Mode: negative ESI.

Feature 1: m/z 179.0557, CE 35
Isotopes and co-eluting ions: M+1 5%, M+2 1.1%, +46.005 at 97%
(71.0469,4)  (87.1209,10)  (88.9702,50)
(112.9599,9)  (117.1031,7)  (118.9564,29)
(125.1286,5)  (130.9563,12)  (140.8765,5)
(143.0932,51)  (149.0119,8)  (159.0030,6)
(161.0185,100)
Tentative composition C6H11O6-. This scan alone may not settle the call. Some main peaks are unassigned, so the spectrum may be mixed. tR 40.2 min.

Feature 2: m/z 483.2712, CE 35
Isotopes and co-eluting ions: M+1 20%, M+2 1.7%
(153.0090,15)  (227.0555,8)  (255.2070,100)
Tentative composition C22H44O9P-. This scan alone may not settle the call. Some main peaks are unassigned, so the spectrum may be mixed. tR 40.8 min.

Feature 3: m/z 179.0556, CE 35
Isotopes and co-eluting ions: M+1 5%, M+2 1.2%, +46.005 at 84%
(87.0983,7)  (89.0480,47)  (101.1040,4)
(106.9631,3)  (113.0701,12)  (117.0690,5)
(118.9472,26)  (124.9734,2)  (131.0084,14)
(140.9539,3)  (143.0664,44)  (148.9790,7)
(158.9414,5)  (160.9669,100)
Tentative composition C6H11O6-. Another ion of the same compound would help confirm this. Some main peaks are unassigned, so the spectrum may be mixed. tR 41.1 min.

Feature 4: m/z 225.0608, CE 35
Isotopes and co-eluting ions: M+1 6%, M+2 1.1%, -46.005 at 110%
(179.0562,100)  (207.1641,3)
Tentative composition C7H13O8-. tR 40.7 min.
Peak formulas, by exact mass: 179.0562 C6H11O6- (CH2O2 lost)

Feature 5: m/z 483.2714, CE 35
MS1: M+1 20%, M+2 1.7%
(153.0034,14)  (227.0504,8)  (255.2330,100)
Probably LPG 16:0, C22H45O9P, as [M-H]-. tR 40.8 min.
Peak formulas, by exact mass: 255.2330 C16H31O2-

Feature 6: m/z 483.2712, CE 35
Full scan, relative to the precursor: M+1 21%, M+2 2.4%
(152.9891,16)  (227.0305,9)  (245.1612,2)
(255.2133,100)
A weak lead: LPG 16:0, C22H45O9P, [M-H]-. This scan alone may not settle the call. tR 40.9 min.
Peak formulas, by exact mass: 255.2133 C19H27- | 227.0305 C6H12O7P-

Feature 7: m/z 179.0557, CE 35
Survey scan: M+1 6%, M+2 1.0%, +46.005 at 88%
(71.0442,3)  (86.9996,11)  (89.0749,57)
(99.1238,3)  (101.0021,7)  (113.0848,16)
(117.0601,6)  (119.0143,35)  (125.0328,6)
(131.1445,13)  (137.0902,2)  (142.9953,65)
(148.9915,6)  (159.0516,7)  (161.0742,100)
Tentative composition C6H11O6-. This scan alone may not settle the call. Some main peaks are unassigned, so the spectrum may be mixed. tR 40.1 min.

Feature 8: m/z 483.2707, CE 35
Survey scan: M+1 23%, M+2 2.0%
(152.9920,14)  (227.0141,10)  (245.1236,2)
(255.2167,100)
Tentative composition C22H44O9P-. This scan alone may not settle the call. Some main peaks are unassigned, so the spectrum may be mixed. tR 41.0 min.

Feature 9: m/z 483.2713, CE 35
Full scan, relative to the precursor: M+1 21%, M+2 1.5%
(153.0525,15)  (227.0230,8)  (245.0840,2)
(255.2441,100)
Tentative composition C22H44O9P-. This scan alone may not settle the call. Some main peaks are unassigned, so the spectrum may be mixed. tR 40.9 min.

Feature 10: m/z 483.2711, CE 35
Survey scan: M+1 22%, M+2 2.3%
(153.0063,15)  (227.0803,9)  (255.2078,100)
Tentative composition C22H44O9P-. This scan alone may not settle the call. Some main peaks are unassigned, so the spectrum may be mixed. tR 40.9 min.

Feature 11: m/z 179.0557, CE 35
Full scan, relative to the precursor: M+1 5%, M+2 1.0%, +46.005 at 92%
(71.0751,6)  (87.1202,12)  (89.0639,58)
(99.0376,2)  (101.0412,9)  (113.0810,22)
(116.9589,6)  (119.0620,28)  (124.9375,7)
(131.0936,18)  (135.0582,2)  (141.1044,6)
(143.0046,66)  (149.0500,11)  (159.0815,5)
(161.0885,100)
Tentative composition C6H11O6-. This scan alone may not settle the call. Some main peaks are unassigned, so the spectrum may be mixed. tR 40.1 min.

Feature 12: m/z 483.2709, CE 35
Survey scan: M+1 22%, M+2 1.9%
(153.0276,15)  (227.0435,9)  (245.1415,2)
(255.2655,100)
Tentative composition C22H44O9P-. This scan alone may not settle the call. Some main peaks are unassigned, so the spectrum may be mixed. tR 41.1 min.

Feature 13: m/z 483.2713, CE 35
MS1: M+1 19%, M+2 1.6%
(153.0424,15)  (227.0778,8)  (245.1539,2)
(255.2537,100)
Tentative composition C22H44O9P-. This scan alone may not settle the call. Some main peaks are unassigned, so the spectrum may be mixed. tR 40.8 min.

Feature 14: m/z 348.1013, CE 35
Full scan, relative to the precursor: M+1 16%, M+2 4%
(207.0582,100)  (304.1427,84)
Tentatively Ampicillin, CC1(C)SC2C(NC(=O)C(N)c3ccccc3)C(=O)N2C1C(=O)O or a related isomer (C16H19N3O4S, [M-H]-). This scan alone may not settle the call. tR 41.0 min.
Chance of each structure for C16H19N3O4S [M-H]-: Ampicillin, CC1(C)SC2C(NC(=O)C(N)c3ccccc3)C(=O)N2C1C(=O)O 68% | Penicillin T, CC1(C)SC2C(NC(=O)Cc3ccc(N)cc3)C(=O)N2C1C(=O)O 3% | none of these 29%

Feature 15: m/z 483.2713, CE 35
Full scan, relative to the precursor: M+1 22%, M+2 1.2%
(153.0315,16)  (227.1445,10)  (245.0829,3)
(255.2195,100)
Tentative composition C22H44O9P-. This scan alone may not settle the call. Some main peaks are unassigned, so the spectrum may be mixed. tR 40.8 min.

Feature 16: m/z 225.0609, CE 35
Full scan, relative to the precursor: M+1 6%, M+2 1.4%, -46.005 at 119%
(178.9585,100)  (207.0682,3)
Tentative composition C7H13O8-. This scan alone may not settle the call. Some main peaks are unassigned, so the spectrum may be mixed. tR 41.1 min.

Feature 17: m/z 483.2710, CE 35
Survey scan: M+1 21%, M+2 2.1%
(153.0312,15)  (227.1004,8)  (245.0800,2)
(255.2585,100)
Tentative composition C22H44O9P-. This scan alone may not settle the call. Some main peaks are unassigned, so the spectrum may be mixed. tR 41.0 min.

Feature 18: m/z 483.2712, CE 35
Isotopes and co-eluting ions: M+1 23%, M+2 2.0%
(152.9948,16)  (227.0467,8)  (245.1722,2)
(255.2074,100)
Tentative composition C22H44O9P-. This scan alone may not settle the call. Some main peaks are unassigned, so the spectrum may be mixed. tR 41.0 min.

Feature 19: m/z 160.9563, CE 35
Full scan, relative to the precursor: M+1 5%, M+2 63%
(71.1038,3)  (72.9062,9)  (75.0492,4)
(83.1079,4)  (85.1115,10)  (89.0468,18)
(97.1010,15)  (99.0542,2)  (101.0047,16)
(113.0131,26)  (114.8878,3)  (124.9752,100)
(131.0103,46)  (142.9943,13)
Reads as inorganic or metal-containing ion. This scan alone may not settle the call. tR 40.4 min.

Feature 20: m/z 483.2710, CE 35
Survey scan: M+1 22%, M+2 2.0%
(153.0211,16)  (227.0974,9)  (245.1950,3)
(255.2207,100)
Tentative composition C22H44O9P-. This scan alone may not settle the call. Some main peaks are unassigned, so the spectrum may be mixed. tR 41.1 min.

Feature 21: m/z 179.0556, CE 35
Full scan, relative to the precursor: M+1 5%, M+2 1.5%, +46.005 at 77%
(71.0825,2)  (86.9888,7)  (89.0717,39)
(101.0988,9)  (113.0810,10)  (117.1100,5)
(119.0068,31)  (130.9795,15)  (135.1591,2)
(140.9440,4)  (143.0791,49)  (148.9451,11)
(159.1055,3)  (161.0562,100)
Tentative composition C6H11O6-. Another ion of the same compound would help confirm this. Some main peaks are unassigned, so the spectrum may be mixed. tR 41.1 min.

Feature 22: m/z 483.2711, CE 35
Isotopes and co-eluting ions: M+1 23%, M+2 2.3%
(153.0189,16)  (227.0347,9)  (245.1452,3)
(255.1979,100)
A weak lead: LPG 16:0, C22H45O9P, [M-H]-. This scan alone may not settle the call. tR 41.0 min.
Peak formulas, by exact mass: 255.1979 C15H27O3- | 153.0189 C7H5O4-

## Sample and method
Listed for the study as a whole: Jatropha curcas, blank sample
Mass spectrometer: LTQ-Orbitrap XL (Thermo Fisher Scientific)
Run details: organism: Jatropha curcas; tissue: fruit; isolate: KDRI2022_SE15_JC0003; dev stage: stage 3
Data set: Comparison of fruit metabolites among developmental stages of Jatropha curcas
